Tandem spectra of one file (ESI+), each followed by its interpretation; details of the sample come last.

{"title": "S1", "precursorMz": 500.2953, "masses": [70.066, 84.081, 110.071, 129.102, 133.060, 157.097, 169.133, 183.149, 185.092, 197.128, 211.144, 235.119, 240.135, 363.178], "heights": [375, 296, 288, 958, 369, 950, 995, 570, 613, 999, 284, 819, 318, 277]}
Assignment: By mass alone: 84.081 C5H10N+, 70.066 C4H8N+. RT = 3.6 min

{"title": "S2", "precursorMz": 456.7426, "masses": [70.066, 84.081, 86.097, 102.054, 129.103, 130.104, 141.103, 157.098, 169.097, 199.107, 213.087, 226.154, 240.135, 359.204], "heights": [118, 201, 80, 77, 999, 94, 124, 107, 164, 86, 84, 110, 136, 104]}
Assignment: By mass alone: 102.054 C4H8NO2+, 86.097 C5H12N+, 84.081 C5H10N+, 70.066 C4H8N+. RT = 3.3 min

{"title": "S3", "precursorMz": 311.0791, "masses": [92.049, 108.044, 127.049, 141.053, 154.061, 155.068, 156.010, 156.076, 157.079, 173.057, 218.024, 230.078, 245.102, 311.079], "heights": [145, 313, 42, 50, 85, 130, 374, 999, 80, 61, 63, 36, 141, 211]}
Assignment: [M+H]+ of C12H14N4O4S, probably Sulfadimethoxine, COc1cc(NS(=O)(=O)c2ccc(N)cc2)nc(OC)n1. RT = 4.3 min.
Possible structures for C12H14N4O4S [M+H]+ (probability): Sulfadimethoxine, COc1cc(NS(=O)(=O)c2ccc(N)cc2)nc(OC)n1: 79% | sulphamoprine, COc1cc(OC)nc(NS(=O)(=O)c2ccc(N)cc2)n1: 9% | Sulfadoxine, COc1ncnc(NS(=O)(=O)c2ccc(N)cc2)c1OC: 5% | not listed: 7%
Annotated peaks: m/z 92.049 C6H6N+ (*c1ccc(N)cc1) | m/z 108.044 C6H6NO+ | m/z 127.049 C5H7N2O2+ | m/z 154.061 C6H8N3O2+ (*Nc1cc(OC)nc(OC)n1) | m/z 156.010 C6H6NO2S+ (*S(=O)(=O)c1ccc(N)cc1) | m/z 156.076 C6H10N3O2+ (*Nc1cc(OC)nc(OC)n1) | m/z 218.024 C6H8N3O4S+ (*S(=O)(=O)Nc1cc(OC)nc(OC)n1) | m/z 245.102 C12H13N4O2+ (loss of H2O2S) | m/z 311.079 C12H15N4O4S+ precursor

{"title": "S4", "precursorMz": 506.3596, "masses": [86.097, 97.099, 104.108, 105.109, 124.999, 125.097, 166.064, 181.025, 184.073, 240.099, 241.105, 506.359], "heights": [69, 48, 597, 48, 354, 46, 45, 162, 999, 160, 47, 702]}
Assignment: Tentatively the lipid LPC O-18:2 (C26H52NO6P, [M+H]+). RT = 7.4 min.
Annotated peaks: m/z 86.097 C5H12N+ | m/z 104.108 C5H14NO+ | m/z 124.999 C2H6O4P+ | m/z 125.097 C8H13O+ | m/z 181.025 C5H10O5P+ | m/z 184.073 C5H15NO4P+ | m/z 240.099 C8H19NO5P+ | m/z 506.359 C26H53NO6P+ precursor

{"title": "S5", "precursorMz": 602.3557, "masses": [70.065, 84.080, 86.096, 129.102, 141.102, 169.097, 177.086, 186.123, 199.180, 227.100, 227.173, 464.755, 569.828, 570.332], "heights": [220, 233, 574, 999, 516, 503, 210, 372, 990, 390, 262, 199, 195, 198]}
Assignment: Neutral losses: CH4O to 570.332. By mass alone: 86.096 C5H12N+, 84.080 C5H10N+, 70.065 C4H8N+. RT = 4.1 min

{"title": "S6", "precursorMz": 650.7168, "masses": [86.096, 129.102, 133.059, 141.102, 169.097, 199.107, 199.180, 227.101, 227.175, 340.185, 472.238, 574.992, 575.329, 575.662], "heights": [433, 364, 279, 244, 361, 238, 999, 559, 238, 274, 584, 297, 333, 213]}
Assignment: By mass alone: 86.096 C5H12N+. RT = 4.1 min

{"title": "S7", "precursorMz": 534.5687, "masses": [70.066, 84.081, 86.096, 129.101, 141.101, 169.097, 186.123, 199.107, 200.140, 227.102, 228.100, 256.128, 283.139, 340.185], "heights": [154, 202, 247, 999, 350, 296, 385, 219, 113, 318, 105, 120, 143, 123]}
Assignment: By mass alone: 86.096 C5H12N+, 84.081 C5H10N+, 70.066 C4H8N+. RT = 4.1 min

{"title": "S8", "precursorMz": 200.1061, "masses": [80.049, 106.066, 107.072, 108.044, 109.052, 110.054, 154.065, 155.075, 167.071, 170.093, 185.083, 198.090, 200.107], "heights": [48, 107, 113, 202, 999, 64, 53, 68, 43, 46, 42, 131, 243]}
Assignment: Ion C13H14NO+, likely [M+H]+ of C13H13NO; structure open. RT = 5.6 min.
Possible structures for C13H13NO [M+H]+ (probability): 4-(2-methylanilino)phenol, Cc1ccccc1Nc1ccc(O)cc1: 21% | not listed: 79%
Annotated peaks: m/z 80.049 C5H6N+ | m/z 106.066 C7H8N+ (loss of C6H6O) | m/z 108.044 C6H6NO+ (loss of C7H8) | m/z 154.065 C11H8N+ (loss of C2H6O) | m/z 200.107 C13H14NO+ precursor

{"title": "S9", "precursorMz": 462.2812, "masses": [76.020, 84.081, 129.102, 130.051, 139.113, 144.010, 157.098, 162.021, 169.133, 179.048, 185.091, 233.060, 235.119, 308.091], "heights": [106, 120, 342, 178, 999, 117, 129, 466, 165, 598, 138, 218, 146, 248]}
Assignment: By mass alone: 139.113 C9H15O+, 84.081 C5H10N+. RT = 3.8 min

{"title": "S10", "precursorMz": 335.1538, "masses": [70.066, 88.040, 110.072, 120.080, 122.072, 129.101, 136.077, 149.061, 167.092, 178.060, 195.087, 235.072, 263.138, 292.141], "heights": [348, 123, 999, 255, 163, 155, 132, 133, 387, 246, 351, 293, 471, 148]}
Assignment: By mass alone: 88.040 C3H6NO2+, 70.066 C4H8N+. RT = 3.1 min

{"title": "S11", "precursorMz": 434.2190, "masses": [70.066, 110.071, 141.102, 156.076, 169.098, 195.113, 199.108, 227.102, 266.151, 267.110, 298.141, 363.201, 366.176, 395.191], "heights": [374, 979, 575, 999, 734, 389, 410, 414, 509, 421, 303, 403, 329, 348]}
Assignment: By mass alone: 70.066 C4H8N+. RT = 3.5 min

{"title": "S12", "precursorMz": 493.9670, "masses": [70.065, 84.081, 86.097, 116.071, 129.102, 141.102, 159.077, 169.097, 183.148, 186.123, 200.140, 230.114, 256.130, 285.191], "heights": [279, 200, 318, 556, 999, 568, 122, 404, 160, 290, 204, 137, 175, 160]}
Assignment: By mass alone: 116.071 C5H10NO2+, 86.097 C5H12N+, 84.081 C5H10N+, 70.065 C4H8N+. Ranked ion formulas (unconfirmed): C15H20BrCl2KN3O4+ (92% of fragment height). RT = 3.7 min

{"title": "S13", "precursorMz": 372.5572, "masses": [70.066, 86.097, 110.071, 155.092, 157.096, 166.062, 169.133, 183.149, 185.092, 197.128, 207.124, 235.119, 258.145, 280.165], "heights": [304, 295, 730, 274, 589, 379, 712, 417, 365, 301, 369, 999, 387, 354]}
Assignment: By mass alone: 86.097 C5H12N+, 70.066 C4H8N+. RT = 3.5 min

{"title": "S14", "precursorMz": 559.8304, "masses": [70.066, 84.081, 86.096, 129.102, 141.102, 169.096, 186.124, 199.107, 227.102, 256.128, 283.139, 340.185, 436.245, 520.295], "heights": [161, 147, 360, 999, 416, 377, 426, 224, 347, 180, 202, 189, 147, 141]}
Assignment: By mass alone: 86.096 C5H12N+, 84.081 C5H10N+, 70.066 C4H8N+. RT = 4.0 min

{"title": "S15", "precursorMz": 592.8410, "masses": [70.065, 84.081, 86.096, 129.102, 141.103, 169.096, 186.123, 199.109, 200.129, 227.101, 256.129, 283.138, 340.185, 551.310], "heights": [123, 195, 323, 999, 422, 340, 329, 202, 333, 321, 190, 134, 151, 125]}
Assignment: By mass alone: 86.096 C5H12N+, 84.081 C5H10N+, 70.065 C4H8N+. RT = 4.0 min

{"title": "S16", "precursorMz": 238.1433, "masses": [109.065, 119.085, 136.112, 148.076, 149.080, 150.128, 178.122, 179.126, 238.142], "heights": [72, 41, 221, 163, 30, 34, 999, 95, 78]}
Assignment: Ion C13H20NO3+, likely [M+H]+ of C13H19NO3; structure open. RT = 5.4 min.
Annotated peaks: m/z 109.065 C7H9O+ | m/z 119.085 C9H11+ | m/z 136.112 C9H14N+ | m/z 148.076 C9H10NO+ (loss of C4H10O2) | m/z 178.122 C11H16NO+ (loss of C2H4O2) | m/z 238.142 C13H20NO3+ precursor

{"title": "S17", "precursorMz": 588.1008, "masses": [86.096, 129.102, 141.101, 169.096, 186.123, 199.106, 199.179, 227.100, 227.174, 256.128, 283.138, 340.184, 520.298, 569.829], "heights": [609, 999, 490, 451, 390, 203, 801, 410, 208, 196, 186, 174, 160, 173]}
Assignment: By mass alone: 86.096 C5H12N+. RT = 4.1 min

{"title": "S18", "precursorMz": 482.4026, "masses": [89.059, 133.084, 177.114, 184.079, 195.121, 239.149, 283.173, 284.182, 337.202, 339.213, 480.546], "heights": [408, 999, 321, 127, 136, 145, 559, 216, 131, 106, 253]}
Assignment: Ion formula C25H56NO7+; adduct and structure open. A better scan would help confirm this. RT = 8.2 min

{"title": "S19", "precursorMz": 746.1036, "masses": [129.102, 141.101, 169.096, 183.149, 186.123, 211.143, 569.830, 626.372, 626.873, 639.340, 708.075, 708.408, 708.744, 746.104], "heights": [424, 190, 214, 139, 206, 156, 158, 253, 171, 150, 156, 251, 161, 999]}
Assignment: Unknown. RT = 4.0 min

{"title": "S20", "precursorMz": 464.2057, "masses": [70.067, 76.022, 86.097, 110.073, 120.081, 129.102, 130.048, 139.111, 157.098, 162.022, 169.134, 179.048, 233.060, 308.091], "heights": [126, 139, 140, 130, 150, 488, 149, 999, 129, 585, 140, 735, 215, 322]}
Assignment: [M+H]+ of C19H33N3O8S; probably 4-hydroxynonenal glutathione, CCCCCC(O)C(CC=O)SCC(NC(=O)CCC(N)C(=O)O)C(=O)NCC(=O)O or a near isomer. Likely class: Carboxylic acids and derivatives. RT = 3.8 min.
Possible structures for C19H33N3O8S [M+H]+ (probability): GSHNA, CCCCCC1OC(O)CC1SCC(NC(=O)CCC(N)C(=O)O)C(=O)NCC(=O)O: 30% | 4-hydroxynonenal glutathione, CCCCCC(O)C(CC=O)SCC(NC(=O)CCC(N)C(=O)O)C(=O)NCC(=O)O: 22% | CCCCCC(O)CC=C(O)NC(CCC(=O)NC(CS)C(=O)NCC(=O)O)C(=O)O: 3% | not listed: 45%
Annotated peaks: m/z 76.022 C2H6NS+ | m/z 86.097 C5H12N+ | m/z 120.081 C8H10N+ | m/z 129.102 C6H13N2O+ | m/z 130.048 C5H8NO3+ | m/z 139.111 C9H15O+ | m/z 157.098 C7H13N2O2+ | m/z 162.022 C5H8NO3S+ | m/z 169.134 C9H17N2O+ | m/z 308.091 C10H18N3O6S+

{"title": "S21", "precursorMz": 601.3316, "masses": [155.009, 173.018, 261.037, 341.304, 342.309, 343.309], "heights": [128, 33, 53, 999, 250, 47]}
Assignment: Probably LPI 18:0, C27H53O12P, as [M+H]+. RT = 7.4 min.
Annotated peaks: m/z 155.009 C3H8O5P+ | m/z 341.304 C21H41O3+

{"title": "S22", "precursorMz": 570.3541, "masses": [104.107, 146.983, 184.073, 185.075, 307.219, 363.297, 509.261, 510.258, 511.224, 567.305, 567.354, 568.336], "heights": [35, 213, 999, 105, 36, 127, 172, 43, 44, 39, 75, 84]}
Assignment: Ion C30H53NO7P+, likely [M+H]+ of C30H52NO7P; structure open. A better scan would help confirm this. RT = 6.9 min.
Annotated peaks: m/z 146.983 C4H4O4P+ | m/z 184.073 C5H15NO4P+

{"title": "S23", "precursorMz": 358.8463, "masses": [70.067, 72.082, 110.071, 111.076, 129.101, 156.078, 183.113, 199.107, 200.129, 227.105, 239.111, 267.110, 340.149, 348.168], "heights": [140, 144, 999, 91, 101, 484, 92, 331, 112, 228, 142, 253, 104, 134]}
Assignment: By mass alone: 72.082 C4H10N+. RT = 2.9 min

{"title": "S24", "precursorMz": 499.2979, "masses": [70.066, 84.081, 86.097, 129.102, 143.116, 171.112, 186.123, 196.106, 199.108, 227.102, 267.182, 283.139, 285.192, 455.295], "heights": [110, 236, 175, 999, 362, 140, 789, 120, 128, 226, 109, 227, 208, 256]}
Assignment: Ion formula probably C21H39N8O6+. This spectrum alone may not be enough to confirm it. RT = 3.8 min.
Annotated peaks: m/z 70.066 C4H8N+ | m/z 84.081 C5H10N+ | m/z 86.097 C5H12N+ | m/z 129.102 C6H13N2O+ | m/z 171.112 C8H15N2O2+ | m/z 186.123 C8H16N3O2+ | m/z 199.108 C9H15N2O3+ | m/z 283.139 C12H19N4O4+ | m/z 285.192 C13H25N4O3+

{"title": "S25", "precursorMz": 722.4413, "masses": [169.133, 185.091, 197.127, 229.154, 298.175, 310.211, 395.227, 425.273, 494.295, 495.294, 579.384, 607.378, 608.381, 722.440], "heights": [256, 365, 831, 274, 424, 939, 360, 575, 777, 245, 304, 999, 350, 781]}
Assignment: Ion C35H60N7O9+, likely [M+H]+ of C35H59N7O9; structure open. Likely class: Polypeptides. RT = 4.3 min.
Annotated peaks: m/z 169.133 C9H17N2O+ | m/z 229.154 C11H21N2O3+ | m/z 722.440 C35H60N7O9+ precursor

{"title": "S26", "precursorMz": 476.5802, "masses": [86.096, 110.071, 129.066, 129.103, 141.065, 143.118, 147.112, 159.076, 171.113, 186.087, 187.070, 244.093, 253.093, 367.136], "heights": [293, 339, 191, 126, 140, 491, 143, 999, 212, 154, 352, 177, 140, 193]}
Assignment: By mass alone: 86.096 C5H12N+. RT = 3.7 min

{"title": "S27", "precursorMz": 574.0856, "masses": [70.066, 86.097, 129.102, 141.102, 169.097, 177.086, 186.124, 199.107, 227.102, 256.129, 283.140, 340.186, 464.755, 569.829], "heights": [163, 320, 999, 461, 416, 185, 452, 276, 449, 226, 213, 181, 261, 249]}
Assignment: By mass alone: 86.097 C5H12N+, 70.066 C4H8N+. RT = 4.0 min

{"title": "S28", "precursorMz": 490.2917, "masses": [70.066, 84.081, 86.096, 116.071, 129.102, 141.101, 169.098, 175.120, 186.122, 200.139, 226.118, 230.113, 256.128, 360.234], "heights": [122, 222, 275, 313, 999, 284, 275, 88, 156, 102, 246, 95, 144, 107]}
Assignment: By mass alone: 116.071 C5H10NO2+, 86.096 C5H12N+, 84.081 C5H10N+, 70.066 C4H8N+. RT = 3.7 min

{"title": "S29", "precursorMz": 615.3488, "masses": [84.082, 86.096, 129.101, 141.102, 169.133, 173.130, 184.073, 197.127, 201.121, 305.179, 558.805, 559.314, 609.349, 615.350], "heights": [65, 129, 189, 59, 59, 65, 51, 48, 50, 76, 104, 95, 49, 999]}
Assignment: By mass alone: 86.096 C5H12N+, 84.082 C5H10N+. RT = 4.4 min

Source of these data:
Source given for the study: food metagenome
MS platform: maXis
Preparation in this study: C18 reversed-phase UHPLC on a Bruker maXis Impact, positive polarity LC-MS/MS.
Setting: food
Material: boneless chuck roast
Method: maXis Impact C18 RP-UHPLC positive mode
Study: GFOP CMI workshop test data
